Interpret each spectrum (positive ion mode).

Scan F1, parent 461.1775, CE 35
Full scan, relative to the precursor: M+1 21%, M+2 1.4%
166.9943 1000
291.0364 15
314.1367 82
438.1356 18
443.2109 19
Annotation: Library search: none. Formula: undetermined. RT 28.7 min.

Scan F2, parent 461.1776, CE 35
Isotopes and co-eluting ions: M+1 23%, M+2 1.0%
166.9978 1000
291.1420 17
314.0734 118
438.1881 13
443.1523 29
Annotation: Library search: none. Formula: undetermined. RT 28.7 min.

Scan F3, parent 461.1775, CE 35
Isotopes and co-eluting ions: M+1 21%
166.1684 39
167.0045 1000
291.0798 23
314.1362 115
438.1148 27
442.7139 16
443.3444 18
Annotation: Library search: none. Formula: undetermined. RT 28.8 min.

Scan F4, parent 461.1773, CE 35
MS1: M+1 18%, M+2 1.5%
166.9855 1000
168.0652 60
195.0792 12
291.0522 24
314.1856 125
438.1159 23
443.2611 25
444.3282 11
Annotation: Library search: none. Formula: undetermined. RT 29.0 min.

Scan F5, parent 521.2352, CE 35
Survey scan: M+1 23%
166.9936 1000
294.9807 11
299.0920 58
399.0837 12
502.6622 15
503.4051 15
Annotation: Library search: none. Formula: undetermined. RT 29.0 min.

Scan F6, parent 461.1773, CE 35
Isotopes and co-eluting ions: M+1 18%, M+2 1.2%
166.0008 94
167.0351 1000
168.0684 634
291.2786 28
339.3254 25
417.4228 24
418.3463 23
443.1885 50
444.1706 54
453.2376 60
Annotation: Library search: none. Formula: undetermined. RT 29.0 min.

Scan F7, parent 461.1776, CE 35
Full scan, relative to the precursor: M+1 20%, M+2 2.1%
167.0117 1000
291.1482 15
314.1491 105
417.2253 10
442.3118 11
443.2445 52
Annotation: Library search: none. Candidate ion formulas, none certain: C20H33N2O6S2+ (score 0.17, explains 77%). RT 29.2 min.

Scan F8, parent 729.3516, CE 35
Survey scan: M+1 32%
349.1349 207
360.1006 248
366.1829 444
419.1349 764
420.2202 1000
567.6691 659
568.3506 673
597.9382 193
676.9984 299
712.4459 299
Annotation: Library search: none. Formula: undetermined. RT 29.7 min.

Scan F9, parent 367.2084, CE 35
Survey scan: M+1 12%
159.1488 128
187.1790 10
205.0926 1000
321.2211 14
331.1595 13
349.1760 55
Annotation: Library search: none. Formula: undetermined. RT 30.4 min.

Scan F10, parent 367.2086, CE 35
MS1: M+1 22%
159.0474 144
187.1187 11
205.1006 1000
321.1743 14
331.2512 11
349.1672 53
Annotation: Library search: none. Candidate ion formulas, none certain: C24H31OS+ (score 0.11, explains 52%). RT 30.5 min.

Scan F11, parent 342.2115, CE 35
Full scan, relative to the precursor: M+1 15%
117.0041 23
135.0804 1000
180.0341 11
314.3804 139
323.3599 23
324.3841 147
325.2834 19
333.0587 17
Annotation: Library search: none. Candidate ion formulas, none certain: C14H32NO8+ (score 0.31, explains 41%). Low-mass fragments fit 135.0804 C9H11O+. RT 30.5 min.

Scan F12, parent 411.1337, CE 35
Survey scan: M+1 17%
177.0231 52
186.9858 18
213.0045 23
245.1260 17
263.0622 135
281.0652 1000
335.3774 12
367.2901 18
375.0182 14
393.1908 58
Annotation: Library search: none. Candidate ion formulas, none certain: C17H23N4O6S+ (score 0.18, explains 75%). RT 31.5 min.

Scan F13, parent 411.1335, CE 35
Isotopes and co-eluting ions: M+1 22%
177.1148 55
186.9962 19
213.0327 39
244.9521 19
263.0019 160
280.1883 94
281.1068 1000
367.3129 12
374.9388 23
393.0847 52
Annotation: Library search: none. Candidate ion formulas, none certain: C17H23N4O6S+ (score 0.12, explains 63%). RT 31.5 min.

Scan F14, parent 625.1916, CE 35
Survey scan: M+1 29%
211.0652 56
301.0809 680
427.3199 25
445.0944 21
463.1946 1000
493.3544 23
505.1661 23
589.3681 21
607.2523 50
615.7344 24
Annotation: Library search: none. Candidate ion formulas, none certain: C24H39N2O13P2+ (score 0.12, explains 66%). RT 31.7 min.

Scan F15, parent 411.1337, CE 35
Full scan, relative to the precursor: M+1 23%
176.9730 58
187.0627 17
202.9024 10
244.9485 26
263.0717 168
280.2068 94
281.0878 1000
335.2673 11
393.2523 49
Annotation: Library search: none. Candidate ion formulas, none certain: C17H23N4O6S+ (score 0.12, explains 66%). RT 31.9 min.

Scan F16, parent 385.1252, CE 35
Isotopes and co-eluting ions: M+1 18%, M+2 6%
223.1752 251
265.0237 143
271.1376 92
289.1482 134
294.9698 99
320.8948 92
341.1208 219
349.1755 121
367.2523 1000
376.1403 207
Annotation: Tentative composition C19H22NaO7+. Much of the strong signal is not assigned to this ion. RT 32.0 min.

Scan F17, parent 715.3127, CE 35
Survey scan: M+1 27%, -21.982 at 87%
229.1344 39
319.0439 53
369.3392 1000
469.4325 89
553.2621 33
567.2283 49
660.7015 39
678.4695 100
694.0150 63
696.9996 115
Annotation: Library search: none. Candidate ion formulas, none certain: C45H44N2NaO5+ (score 0.12, explains 45%). RT 32.2 min.

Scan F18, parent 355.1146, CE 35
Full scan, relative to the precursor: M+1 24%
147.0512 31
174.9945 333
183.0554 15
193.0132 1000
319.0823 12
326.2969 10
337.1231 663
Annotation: Tentative composition C18H20NaO6+. Confidence 0.82. RT 32.5 min.
Peaks: m/z 193.0132 C9H5O5+

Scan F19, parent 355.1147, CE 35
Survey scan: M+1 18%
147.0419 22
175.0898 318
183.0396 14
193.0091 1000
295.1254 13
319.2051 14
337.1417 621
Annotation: Tentative composition C18H20NaO6+. A better scan would help confirm this. RT 32.5 min.

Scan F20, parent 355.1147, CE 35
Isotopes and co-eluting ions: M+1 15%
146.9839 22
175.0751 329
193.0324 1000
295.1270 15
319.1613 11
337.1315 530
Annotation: Tentative composition C18H20NaO6+. A better scan would help confirm this. Much of the strong signal is not assigned to this ion. RT 32.5 min.

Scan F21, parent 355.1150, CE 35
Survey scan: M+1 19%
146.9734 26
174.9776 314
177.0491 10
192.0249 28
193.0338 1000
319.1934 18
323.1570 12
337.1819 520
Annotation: Tentative composition C18H20NaO6+. A better scan would help confirm this. Much of the strong signal is not assigned to this ion. RT 32.6 min.

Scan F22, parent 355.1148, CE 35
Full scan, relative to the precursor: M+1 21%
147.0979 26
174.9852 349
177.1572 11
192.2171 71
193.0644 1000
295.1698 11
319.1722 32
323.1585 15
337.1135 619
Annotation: Tentative composition C18H20NaO6+. A better scan would help confirm this. Confidence 0.81. RT 32.6 min.
Peaks: m/z 193.0644 C14H9O+

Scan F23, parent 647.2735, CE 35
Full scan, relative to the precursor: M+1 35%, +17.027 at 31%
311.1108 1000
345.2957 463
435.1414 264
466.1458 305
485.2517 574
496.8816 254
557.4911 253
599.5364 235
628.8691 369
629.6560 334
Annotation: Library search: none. Candidate ion formulas, none certain: C37H41F2N2O4S+ (score 0.32, explains 49%). RT 33.1 min.

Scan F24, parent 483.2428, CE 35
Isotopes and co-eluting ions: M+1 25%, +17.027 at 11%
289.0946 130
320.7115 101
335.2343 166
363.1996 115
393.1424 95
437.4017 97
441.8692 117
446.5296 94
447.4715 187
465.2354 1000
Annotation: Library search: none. Candidate ion formulas, none certain: C22H35N4O8+ (score 0.21, explains 43%). RT 33.7 min.

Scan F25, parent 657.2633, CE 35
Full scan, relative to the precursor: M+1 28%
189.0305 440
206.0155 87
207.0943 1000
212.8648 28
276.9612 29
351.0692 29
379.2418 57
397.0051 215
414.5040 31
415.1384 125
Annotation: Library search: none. Candidate ion formulas, none certain: C26H46N2O15P+ (score 0.10, explains 80%). RT 33.7 min.

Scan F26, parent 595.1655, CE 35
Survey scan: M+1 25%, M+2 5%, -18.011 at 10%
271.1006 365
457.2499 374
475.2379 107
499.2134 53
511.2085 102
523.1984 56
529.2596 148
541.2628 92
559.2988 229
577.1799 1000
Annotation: Tentative composition C27H31O15+. Much of the strong signal is not assigned to this ion. RT 33.8 min.

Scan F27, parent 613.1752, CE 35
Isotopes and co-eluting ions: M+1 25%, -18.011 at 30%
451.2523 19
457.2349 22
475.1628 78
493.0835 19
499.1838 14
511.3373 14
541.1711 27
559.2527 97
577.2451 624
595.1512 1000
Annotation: Tentative composition C27H33O16+. Another ion of the same compound would help confirm this. Much of the strong signal is not assigned to this ion. RT 33.8 min.

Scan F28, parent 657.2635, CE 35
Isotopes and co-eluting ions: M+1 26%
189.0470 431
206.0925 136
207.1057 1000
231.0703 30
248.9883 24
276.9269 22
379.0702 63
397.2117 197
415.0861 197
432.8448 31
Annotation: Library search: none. Candidate ion formulas, none certain: C25H45N4O14S+ (score 0.48, explains 81%); C25H47N4O12P2+ (score 0.32, explains 84%). RT 33.8 min.

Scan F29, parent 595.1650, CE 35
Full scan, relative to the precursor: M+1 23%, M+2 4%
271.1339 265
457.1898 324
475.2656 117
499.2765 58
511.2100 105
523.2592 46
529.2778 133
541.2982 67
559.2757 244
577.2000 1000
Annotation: Tentative composition C27H31O15+. A better scan would help confirm this. Much of the strong signal is not assigned to this ion. RT 33.8 min.

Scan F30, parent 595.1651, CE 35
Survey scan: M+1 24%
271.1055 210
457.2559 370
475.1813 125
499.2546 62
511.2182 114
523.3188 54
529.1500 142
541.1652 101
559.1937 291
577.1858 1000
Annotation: Tentative composition C27H31O15+. A better scan would help confirm this. Much of the strong signal is not assigned to this ion. RT 33.9 min.

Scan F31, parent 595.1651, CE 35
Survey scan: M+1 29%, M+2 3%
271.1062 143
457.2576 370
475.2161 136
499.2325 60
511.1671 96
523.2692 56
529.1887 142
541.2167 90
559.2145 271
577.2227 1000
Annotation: Tentative composition C27H31O15+. A better scan would help confirm this. Much of the strong signal is not assigned to this ion. RT 33.9 min.

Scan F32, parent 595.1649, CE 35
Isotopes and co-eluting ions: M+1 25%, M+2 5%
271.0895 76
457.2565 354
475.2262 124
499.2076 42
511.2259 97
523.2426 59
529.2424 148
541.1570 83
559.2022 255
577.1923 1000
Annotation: Tentative composition C27H31O15+. A better scan would help confirm this. Much of the strong signal is not assigned to this ion. RT 33.9 min.

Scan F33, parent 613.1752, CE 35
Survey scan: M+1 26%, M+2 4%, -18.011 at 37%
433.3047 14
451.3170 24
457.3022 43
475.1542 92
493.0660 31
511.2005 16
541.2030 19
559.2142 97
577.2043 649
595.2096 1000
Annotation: Tentative composition C27H33O16+. Another ion of the same compound would help confirm this. Much of the strong signal is not assigned to this ion. RT 33.9 min.

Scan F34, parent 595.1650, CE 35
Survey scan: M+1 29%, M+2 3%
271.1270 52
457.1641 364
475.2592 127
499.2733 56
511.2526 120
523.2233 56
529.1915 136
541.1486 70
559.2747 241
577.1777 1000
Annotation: Tentative composition C27H31O15+. A better scan would help confirm this. Much of the strong signal is not assigned to this ion. RT 34.0 min.

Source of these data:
Listed for the study as a whole: Petroselinum crispum, blank sample
Instrument: LTQ-FT (Thermo Fisher Scientific)
This injection: cultivar: Paramount; treatment: cultivation shelf grown, 15N labeled; tissue: shoot
Title: LC-MS analysis of parsley
